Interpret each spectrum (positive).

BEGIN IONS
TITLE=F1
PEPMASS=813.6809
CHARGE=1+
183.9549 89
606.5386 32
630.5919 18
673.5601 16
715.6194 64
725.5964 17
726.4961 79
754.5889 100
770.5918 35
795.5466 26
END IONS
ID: Tentative composition C47H94N2O6P+. This scan alone may not settle the call. Eluted at 3641 s.

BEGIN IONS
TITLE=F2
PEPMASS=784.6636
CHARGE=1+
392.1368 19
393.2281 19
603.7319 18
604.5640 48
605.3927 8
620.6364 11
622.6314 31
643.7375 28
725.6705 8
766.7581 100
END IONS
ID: Tentative composition C46H90NO8+. Some main peaks are unassigned, so the spectrum may be mixed. Eluted at 3651 s.

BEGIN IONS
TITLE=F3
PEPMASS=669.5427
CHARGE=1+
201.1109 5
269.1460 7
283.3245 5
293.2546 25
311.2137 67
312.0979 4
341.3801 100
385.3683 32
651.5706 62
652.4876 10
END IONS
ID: Composition C43H73O5+; not identified further. This scan alone may not settle the call. Eluted at 3648 s.

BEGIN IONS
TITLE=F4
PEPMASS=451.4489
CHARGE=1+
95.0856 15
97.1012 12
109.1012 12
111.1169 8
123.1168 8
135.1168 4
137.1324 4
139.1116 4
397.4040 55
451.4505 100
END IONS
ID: Candidate ion formulas, none certain: C30H59O2+ (score 0.87, explains 100%). If C30H59O2+: assigned ions: 397.4040 C26H53O2+, 139.1116 C9H15O+, 137.1324 C10H17+, 135.1168 C10H15+, 123.1168 C9H15+, 111.1169 C8H15+, 109.1012 C8H13+, 97.1012 C7H13+, 95.0856 C7H11+. Eluted at 3654 s.

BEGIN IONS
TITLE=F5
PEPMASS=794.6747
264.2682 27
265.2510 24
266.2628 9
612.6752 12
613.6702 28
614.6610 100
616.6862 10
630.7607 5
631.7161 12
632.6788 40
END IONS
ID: A weak lead: HexCer 42:2;O2, C48H91NO8, [M+H-H2O]+. The selected precursor is its M+2 isotope peak. Eluted at 3648 s.

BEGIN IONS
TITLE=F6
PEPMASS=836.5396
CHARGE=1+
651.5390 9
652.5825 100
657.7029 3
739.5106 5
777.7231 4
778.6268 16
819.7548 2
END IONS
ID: Composition C46H79NO10P+; not identified further. This scan alone may not settle the call. Eluted at 3640 s.

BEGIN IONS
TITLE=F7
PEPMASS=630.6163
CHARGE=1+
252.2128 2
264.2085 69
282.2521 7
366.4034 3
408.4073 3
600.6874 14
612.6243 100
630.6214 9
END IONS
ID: Composition C42H80NO2+; not identified further. This scan alone may not settle the call. Some main peaks are unassigned, so the spectrum may be mixed. Eluted at 3647 s.

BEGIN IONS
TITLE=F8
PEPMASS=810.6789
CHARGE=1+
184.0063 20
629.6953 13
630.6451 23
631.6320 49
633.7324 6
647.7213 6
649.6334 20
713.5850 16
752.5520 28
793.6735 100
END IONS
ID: Tentative composition C48H92NO8+. Eluted at 3643 s.

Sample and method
Organism: Mus musculus
MS platform: LTQ Orbitrap Velos
Study design: Lipidomics of C57BL/6J mouse cortex after infection with wild-type West Nile virus, an E218A mutant, or mock inoculation with PBS. Samples were collected at 1, 2, 4 and 6 days after infection with 5 mice per group.
Sample: treatment: West Nile virus E218A mutant; material: brain cortex; extract: MPLEx chloroform/methanol, lipid phase; time: 6 days; method: LC-MS/MS lipidomics, positive mode, C18 150 mm; strain: C57BL/6J
Title: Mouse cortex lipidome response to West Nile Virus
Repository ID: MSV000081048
